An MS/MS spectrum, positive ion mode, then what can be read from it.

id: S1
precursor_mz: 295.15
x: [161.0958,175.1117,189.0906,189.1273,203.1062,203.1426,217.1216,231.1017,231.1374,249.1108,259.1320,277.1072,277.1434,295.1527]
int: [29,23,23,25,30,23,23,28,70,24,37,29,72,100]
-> No formula scored well. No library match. Retention time: 319 s.
